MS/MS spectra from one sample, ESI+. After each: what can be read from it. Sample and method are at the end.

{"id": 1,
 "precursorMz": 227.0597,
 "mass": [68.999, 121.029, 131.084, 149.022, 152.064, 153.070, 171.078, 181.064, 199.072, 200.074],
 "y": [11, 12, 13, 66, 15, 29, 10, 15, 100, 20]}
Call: Probably not a sample metabolite as such: calcium adduct ion, CaC9H15O4+. RT = 869 s

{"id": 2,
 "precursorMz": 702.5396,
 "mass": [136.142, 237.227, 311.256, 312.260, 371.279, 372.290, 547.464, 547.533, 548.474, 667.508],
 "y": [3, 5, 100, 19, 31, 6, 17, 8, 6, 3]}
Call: Best ion formula, uncertain: C39H77NO7P+. RT = 1571 s.
Annotated peaks: 311.256 C19H35O3+; 372.290 C24H38NO2+; 548.474 C31H67NO4P+

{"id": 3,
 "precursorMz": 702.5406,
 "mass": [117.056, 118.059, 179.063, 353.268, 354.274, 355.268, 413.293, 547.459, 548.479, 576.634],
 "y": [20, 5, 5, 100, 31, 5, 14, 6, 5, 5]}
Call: Best ion formula, uncertain: C39H77NO7P+. RT = 1553 s.
Annotated peaks: 117.056 C5H9O3+; 353.268 C21H37O4+

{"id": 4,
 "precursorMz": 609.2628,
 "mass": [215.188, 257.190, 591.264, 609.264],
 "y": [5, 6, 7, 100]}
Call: Best ion formula, uncertain: C32H42NaO10+. A better scan would help confirm this. RT = 1205 s

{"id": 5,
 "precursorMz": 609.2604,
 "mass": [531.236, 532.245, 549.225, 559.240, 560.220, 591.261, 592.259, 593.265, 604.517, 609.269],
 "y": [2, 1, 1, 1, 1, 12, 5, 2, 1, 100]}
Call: Best ion formula, uncertain: C32H42NaO10+. A better scan would help confirm this. RT = 1242 s.
Annotated peaks: 591.261 C32H40NaO9+; 609.269 C32H42NaO10+ precursor

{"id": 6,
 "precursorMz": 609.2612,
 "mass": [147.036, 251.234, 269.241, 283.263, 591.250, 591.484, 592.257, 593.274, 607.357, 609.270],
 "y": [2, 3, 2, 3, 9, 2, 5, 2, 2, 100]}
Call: Best ion formula, uncertain: C32H42NaO10+. A better scan would help confirm this. RT = 1238 s.
Annotated peaks: 251.234 C15H32NaO+; 283.263 C18H35O2+; 591.250 C32H40NaO9+; 609.270 C32H42NaO10+ precursor

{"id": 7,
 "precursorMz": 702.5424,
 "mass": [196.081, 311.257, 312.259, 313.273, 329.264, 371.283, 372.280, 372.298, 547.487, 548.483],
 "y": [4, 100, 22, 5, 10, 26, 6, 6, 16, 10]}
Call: Best ion formula, uncertain: C39H77NO7P+. RT = 1571 s.
Annotated peaks: 311.257 C19H35O3+; 313.273 C19H37O3+

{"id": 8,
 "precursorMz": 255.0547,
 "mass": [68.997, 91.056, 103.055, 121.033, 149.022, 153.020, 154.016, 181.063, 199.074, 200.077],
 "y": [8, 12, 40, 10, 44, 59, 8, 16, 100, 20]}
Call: Probably not a sample metabolite as such: calcium adduct ion, CaC10H15O5+. RT = 800 s

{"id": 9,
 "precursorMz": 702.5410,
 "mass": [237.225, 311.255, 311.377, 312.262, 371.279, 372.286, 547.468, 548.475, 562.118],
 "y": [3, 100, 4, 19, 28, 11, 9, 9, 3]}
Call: Best ion formula, uncertain: C39H77NO7P+. RT = 1573 s.
Annotated peaks: 311.255 C19H35O3+; 547.468 C35H63O4+; 548.475 C31H67NO4P+

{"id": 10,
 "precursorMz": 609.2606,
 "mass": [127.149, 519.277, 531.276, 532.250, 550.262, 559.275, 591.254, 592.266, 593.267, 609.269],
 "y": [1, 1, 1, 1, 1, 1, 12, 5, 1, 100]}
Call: Best ion formula, uncertain: C32H42NaO10+. A better scan would help confirm this. RT = 1239 s.
Annotated peaks: 127.149 C9H19+; 531.276 C31H40NaO6+; 591.254 C32H40NaO9+; 609.269 C32H42NaO10+ precursor

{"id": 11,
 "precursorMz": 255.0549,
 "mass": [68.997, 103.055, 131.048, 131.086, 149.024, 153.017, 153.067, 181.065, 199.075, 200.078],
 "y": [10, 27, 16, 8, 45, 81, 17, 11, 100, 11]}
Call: Probably not a sample metabolite as such: calcium adduct ion, CaC10H15O5+. RT = 727 s

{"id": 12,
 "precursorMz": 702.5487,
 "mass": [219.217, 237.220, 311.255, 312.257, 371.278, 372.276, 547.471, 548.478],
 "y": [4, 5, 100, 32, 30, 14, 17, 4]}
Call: Best ion formula, uncertain: C39H77NO7P+. RT = 1572 s.
Annotated peaks: 237.220 C16H29O+; 311.255 C19H35O3+; 547.471 C35H63O4+

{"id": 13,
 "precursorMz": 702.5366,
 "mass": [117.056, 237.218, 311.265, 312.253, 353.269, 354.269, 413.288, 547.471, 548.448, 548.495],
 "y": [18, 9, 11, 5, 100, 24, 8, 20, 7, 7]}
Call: Best ion formula, uncertain: C39H77NO7P+. RT = 1556 s.
Annotated peaks: 117.056 C5H9O3+; 312.253 C18H34NO3+; 353.269 C21H37O4+; 547.471 C35H63O4+

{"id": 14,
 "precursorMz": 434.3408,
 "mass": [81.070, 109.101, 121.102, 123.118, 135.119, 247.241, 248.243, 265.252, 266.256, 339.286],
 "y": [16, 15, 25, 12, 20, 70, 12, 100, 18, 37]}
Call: Likely formula C23H44O6 ([M+NH4]+, ion C23H48NO6+). Some main peaks are unassigned, so the spectrum may be mixed. RT = 1176 s

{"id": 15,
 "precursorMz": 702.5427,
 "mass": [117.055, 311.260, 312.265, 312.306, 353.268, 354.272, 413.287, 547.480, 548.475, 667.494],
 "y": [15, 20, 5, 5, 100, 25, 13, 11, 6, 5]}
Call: Best ion formula, uncertain: C39H77NO7P+. RT = 1555 s.
Annotated peaks: 117.055 C5H9O3+; 311.260 C19H35O3+; 353.268 C21H37O4+; 548.475 C31H67NO4P+

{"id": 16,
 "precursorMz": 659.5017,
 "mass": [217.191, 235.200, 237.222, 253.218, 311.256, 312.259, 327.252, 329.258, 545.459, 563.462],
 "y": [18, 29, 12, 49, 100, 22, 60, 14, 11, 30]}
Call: Likely the lipid PA O-34:2 (C37H71O7P, [M+H]+). RT = 1400 s.
Annotated peaks: 237.222 C16H29O+; 253.218 C16H29O2+; 311.256 C19H35O3+; 327.252 C19H35O4+; 545.459 C35H61O4+

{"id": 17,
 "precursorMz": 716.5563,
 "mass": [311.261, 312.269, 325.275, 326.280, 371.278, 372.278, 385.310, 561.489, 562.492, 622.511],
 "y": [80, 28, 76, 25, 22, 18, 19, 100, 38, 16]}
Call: Best ion formula, uncertain: C40H79NO7P+. RT = 1596 s.
Annotated peaks: 312.269 C22H34N+; 325.275 C20H37O3+; 385.310 C26H41O2+; 561.489 C36H65O4+; 622.511 C34H73NO6P+

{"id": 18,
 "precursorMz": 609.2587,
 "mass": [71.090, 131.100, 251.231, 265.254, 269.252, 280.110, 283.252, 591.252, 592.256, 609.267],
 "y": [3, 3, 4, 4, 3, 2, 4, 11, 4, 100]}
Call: Best ion formula, uncertain: C32H42NaO10+. A better scan would help confirm this. RT = 1238 s

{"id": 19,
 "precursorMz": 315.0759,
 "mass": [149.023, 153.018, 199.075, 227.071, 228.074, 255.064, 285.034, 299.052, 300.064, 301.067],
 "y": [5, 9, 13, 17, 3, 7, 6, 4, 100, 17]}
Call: Reads as metal adduct ion. RT = 751 s

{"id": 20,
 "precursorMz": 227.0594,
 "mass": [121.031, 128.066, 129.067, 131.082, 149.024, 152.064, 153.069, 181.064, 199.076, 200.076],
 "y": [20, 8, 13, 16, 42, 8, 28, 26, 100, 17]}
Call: Probably not a sample metabolite as such: calcium adduct ion, CaC9H15O4+. RT = 800 s

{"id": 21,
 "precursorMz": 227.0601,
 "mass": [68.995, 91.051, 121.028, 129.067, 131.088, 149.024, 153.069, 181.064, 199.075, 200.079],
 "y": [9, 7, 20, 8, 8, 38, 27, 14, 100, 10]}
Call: Probably not a sample metabolite as such: calcium adduct ion, CaC9H15O4+. RT = 801 s

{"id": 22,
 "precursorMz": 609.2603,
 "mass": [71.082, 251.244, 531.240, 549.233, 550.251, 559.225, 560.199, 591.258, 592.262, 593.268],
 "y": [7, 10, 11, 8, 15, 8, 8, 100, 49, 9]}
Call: Best ion formula, uncertain: C32H42NaO10+. A better scan would help confirm this. RT = 1242 s.
Annotated peaks: 591.258 C32H40NaO9+

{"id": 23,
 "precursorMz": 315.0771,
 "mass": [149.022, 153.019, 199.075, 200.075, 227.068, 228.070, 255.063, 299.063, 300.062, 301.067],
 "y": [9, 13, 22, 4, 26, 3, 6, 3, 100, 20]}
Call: Reads as metal adduct ion. RT = 750 s

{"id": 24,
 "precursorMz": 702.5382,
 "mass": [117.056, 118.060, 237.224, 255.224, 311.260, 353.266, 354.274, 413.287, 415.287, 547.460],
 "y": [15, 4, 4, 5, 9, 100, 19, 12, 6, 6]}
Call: Best ion formula, uncertain: C39H77NO7P+. RT = 1552 s.
Annotated peaks: 117.056 C5H9O3+; 311.260 C19H35O3+; 353.266 C21H37O4+; 354.274 C17H41NO4P+

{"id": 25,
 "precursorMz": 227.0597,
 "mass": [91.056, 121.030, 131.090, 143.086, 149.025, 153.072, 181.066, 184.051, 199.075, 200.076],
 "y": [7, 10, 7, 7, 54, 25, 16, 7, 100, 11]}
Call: Probably not a sample metabolite as such: calcium adduct ion, CaC9H15O4+. RT = 726 s

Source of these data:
Organism: Glycocystis beckeri
Mass spectrometer: micrOTOF-Q II
Study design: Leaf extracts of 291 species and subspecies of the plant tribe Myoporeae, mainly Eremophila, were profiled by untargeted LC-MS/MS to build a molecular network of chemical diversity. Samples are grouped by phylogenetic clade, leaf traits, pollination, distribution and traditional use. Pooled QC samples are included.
Phylogenetic clade: ag
Material: leaf extract
Setting: southwestern temperate
Study: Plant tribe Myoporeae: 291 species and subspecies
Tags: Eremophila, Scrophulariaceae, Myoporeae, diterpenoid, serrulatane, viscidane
